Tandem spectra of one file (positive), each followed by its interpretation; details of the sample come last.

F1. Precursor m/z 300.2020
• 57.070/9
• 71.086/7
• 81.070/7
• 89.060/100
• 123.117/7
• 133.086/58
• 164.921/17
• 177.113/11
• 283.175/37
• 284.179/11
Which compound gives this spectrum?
Tentatively Hexaethylene glycol, OCCOCCOCCOCCOCCOCCO (C12H26O7, [M+NH4]+). Likely class: Organooxygen compounds. Retention 6 s.
Peaks:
  57.070: C4H9+
  71.086: C5H11+
  81.070: C6H9+
  89.060: C4H9O2+
  123.117: C9H15+
  133.086: C6H13O3+
  283.175: C12H27O7+
Chance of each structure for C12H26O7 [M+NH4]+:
  Hexaethylene glycol, OCCOCCOCCOCCOCCOCCO, p=65%
  none of these, p=35%

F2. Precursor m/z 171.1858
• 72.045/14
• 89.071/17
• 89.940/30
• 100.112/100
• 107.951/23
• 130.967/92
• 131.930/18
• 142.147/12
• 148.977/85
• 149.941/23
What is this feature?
Composition C10H23N2+; not identified further. A better scan would help confirm this. Much of the strong signal is not assigned to this ion. Retention 6 s.

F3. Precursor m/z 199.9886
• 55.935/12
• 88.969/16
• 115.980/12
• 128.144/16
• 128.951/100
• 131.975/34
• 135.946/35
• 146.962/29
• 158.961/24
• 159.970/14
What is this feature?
Reads as inorganic or metal-containing ion. Retention 5 s.

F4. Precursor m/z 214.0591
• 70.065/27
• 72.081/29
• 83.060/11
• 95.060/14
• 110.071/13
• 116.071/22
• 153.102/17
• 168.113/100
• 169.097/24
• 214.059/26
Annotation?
Likely formula C6H13N3O3 ([M+K]+, ion C6H13KN3O3+). Retention 15 s.

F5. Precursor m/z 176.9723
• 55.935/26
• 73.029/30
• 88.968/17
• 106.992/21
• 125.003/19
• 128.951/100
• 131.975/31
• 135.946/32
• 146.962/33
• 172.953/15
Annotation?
Reads as inorganic or metal-containing ion. Retention 8 s.

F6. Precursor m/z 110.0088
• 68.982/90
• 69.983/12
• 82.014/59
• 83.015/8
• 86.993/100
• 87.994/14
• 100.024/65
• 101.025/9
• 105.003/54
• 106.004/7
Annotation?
Likely magnesium adduct ion: MgC3H4NO2+. Retention 12 s.

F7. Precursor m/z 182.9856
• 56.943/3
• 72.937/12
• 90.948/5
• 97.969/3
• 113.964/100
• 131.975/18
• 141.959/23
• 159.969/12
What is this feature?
Reads as inorganic or metal-containing ion. Retention 4 s.

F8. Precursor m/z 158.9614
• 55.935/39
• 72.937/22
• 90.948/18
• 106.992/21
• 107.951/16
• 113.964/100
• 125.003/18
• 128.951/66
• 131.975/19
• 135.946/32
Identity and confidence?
Reads as inorganic or metal-containing ion. Retention 3 s.

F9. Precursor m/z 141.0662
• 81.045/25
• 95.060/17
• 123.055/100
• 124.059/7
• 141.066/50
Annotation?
Tentatively imidazole propionate, O=C(O)CCc1c[nH]cn1 (C6H8N2O2, [M+H]+). Likely class: Azoles. Retention 16 s.
Peaks:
  81.045: C4H5N2+
  95.060: C5H7N2+
  123.055: C6H7N2O+
  141.066: precursor
Chance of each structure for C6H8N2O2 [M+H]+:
  imidazole propionate, O=C(O)CCc1c[nH]cn1, p=53%
  2-(1,2-dihydropyrazin-2-yl)acetic acid, O=C(O)CC1C=NC=CN1, p=5%
  none of these, p=42%

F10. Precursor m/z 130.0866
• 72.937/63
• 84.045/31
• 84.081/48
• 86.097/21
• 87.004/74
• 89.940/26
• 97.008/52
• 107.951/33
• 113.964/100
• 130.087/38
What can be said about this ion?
Likely formula C6H11NO2 ([M+H]+, ion C6H12NO2+). Much of the strong signal is not assigned to this ion. Retention 9 s.

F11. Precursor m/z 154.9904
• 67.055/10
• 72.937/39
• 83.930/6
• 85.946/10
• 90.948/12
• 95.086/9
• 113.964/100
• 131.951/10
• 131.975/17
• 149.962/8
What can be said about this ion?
Reads as inorganic or metal-containing ion. Retention 6 s.

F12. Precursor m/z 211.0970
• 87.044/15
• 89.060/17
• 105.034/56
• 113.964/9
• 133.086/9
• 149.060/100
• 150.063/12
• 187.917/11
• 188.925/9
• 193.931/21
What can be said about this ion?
[M+H]+ of C11H14O4; a weak lead is 2-(2-Hydroxyethoxy)ethyl benzoate, O=C(OCCOCCO)c1ccccc1 or something close to it. Retention 9 s.
Peaks:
  87.044: C4H7O2+
  89.060: C4H9O2+
  105.034: C7H5O+
  149.060: C9H9O2+
Chance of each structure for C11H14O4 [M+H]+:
  2-(2-Hydroxyethoxy)ethyl benzoate, O=C(OCCOCCO)c1ccccc1, p=43%
  none of these, p=57%

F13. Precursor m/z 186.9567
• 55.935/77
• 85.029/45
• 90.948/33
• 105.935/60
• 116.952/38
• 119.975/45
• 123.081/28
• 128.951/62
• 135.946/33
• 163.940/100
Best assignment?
Reads as inorganic or metal-containing ion. Retention 7 s.

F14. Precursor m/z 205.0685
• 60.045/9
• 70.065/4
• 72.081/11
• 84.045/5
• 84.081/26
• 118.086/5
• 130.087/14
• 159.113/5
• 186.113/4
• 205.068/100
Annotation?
Fragments with one fitting formula: 84.081 C5H10N+, 84.045 C4H6NO+, 70.065 C4H8N+, 60.045 C2H6NO+. Commonly read as 84.081 (lysine or pipecolate immonium), 84.045 (glutamate or glutamine fragment), 70.065 (proline immonium), though other structures fit. No confident formula. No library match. Retention 16 s.

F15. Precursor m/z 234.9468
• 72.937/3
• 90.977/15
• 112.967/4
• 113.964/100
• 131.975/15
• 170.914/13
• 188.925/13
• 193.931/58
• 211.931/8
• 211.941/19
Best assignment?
Reads as inorganic or metal-containing ion. Retention 11 s.

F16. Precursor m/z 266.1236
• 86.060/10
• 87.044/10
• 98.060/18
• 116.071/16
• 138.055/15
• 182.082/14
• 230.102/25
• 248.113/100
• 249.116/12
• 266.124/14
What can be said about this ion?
[M+H]+ of C10H19NO7; a weak lead is 1-[(3-carboxypropyl)amino]-1-deoxy-fructofuranose, O=C(O)CCCNCC1(O)OC(CO)C(O)C1O or something close to it. Likely class: Carboxylic acids and derivatives. Retention 18 s.
Peaks:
  86.060: C4H8NO+
  87.044: C4H7O2+
  98.060: C5H8NO+
  116.071: C5H10NO2+
  138.055: C7H8NO2+
  182.082: C9H12NO3+
  230.102: C10H16NO5+
  248.113: C10H18NO6+
  266.124: precursor
Chance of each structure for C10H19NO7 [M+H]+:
  1-[(3-carboxypropyl)amino]-1-deoxy-fructofuranose, O=C(O)CCCNCC1(O)OC(CO)C(O)C1O, p=37%
  O=C(O)CCCNCC1(O)OCC(O)C(O)C1O, p=3%
  none of these, p=60%

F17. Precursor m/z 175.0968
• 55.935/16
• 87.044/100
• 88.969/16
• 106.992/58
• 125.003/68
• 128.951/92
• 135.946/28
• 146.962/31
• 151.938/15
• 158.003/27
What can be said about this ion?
Ion formula probably C8H15O4+. The call may need more than this one scan. Much of the strong signal is not assigned to this ion. Retention 7 s.

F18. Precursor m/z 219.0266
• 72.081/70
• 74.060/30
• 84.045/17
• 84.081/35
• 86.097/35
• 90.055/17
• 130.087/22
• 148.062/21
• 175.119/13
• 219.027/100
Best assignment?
Fragments with one fitting formula: 90.055 C3H8NO2+, 84.045 C4H6NO+, 74.060 C3H8NO+. Commonly read as 84.045 (glutamate or glutamine fragment), though other structures fit. No confident formula. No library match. Retention 15 s.

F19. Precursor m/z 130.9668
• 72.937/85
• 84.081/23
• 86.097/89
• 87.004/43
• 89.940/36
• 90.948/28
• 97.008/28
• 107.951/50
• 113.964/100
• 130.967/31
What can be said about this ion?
Likely iron adduct ion: FeC2H5NO2+. Retention 4 s.

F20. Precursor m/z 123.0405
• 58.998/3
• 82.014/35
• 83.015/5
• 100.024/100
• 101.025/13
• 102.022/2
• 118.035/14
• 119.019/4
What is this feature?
Likely magnesium adduct ion: MgC4H7N2O+. Retention 12 s.

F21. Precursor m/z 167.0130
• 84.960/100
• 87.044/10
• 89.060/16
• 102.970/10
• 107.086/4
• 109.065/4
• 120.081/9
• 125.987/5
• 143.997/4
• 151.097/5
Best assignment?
Reads as inorganic or metal-containing ion. Retention 7 s.

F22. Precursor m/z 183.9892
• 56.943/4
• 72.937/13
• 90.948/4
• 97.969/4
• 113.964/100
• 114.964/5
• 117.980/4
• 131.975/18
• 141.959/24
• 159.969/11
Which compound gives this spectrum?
Reads as inorganic or metal-containing ion. Retention 11 s.

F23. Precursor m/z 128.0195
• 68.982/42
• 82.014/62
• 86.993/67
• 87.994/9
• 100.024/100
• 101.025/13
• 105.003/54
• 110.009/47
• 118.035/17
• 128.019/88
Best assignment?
Likely magnesium adduct ion: MgC3H6NO3+. Retention 12 s.

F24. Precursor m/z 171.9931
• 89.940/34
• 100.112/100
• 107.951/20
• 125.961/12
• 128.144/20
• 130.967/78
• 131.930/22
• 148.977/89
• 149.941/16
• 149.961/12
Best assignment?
Reads as inorganic or metal-containing ion. Retention 5 s.

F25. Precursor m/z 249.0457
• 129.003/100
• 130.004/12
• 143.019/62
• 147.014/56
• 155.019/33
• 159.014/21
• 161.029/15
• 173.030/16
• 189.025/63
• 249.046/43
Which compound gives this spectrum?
Neutral losses: C2H4O2 to 189.025. No confident formula. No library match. Retention 14 s.

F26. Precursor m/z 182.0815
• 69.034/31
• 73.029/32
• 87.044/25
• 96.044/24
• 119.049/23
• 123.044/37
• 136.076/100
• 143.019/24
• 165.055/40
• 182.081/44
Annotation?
Likely Tyrosine, NC(Cc1ccc(O)cc1)C(=O)O (C9H11NO3, [M+H]+). Retention 16 s.
Peaks:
  69.034: C4H5O+
  73.029: C3H5O2+
  87.044: C4H7O2+
  96.044: C5H6NO+
  119.049: C8H7O+
  123.044: C7H7O2+
  136.076: C8H10NO+ tyrosine immonium
  165.055: C9H9O3+
  182.081: precursor
Chance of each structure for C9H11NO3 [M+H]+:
  Tyrosine, NC(Cc1ccc(O)cc1)C(=O)O, p=82%
  o-Tyrosine, NC(Cc1ccccc1O)C(=O)O, p=4%
  [1-amino-2-(4-hydroxyphenyl)ethyl] formate, NC(Cc1ccc(O)cc1)OC=O, p=3%
  none of these, p=11%

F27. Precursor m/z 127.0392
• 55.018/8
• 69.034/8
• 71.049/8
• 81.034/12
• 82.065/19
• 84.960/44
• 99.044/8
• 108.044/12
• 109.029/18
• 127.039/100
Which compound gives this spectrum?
Ion formula probably C6H7O3+. Retention 3 s.

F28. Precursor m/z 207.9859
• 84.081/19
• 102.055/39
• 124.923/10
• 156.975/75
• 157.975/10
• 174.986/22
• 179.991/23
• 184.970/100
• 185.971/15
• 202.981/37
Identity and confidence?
Reads as inorganic or metal-containing ion. Retention 14 s.

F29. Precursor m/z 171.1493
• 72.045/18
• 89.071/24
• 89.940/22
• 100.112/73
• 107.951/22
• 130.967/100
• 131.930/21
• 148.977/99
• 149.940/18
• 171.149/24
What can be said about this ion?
Likely formula C9H18N2O ([M+H]+, ion C9H19N2O+). Much of the strong signal is not assigned to this ion. Retention 10 s.

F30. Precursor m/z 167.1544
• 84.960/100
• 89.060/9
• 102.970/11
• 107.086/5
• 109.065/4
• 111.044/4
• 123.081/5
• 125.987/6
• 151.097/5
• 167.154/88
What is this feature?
Ion formula probably C10H19N2+. The call may need more than this one scan. Much of the strong signal is not assigned to this ion. Retention 4 s.

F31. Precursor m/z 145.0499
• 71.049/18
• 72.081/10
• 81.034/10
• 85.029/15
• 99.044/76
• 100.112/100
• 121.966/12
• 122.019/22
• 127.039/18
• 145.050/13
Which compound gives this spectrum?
Composition C6H9O4+; not identified further. Retention 3 s.

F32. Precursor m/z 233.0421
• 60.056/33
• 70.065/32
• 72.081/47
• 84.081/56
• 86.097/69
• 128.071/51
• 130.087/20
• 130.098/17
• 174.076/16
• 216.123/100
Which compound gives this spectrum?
Fragments with one fitting formula: 128.071 C6H10NO2+, 84.081 C5H10N+, 72.081 C4H10N+, 70.065 C4H8N+. Commonly read as 84.081 (lysine or pipecolate immonium), 70.065 (proline immonium), though other structures fit. No confident formula. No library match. Retention 17 s.

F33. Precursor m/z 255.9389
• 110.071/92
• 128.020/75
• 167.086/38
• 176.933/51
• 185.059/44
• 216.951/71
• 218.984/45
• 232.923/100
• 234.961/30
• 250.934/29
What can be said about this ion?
Reads as inorganic or metal-containing ion. Retention 13 s.

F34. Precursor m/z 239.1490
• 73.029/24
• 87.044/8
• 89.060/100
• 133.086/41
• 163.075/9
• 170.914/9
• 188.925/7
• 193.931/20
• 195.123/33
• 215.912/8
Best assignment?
Tentatively pentaethylene glycol, OCCOCCOCCOCCOCCO (C10H22O6, [M+H]+). Retention 5 s.
Peaks:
  73.029: C3H5O2+
  87.044: C4H7O2+
  89.060: C4H9O2+
  133.086: C6H13O3+
  195.123: C8H19O5+
Chance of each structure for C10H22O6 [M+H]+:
  pentaethylene glycol, OCCOCCOCCOCCOCCO, p=59%
  none of these, p=41%

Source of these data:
Organism: Homo sapiens
Mass spectrometer: Q Exactive
Study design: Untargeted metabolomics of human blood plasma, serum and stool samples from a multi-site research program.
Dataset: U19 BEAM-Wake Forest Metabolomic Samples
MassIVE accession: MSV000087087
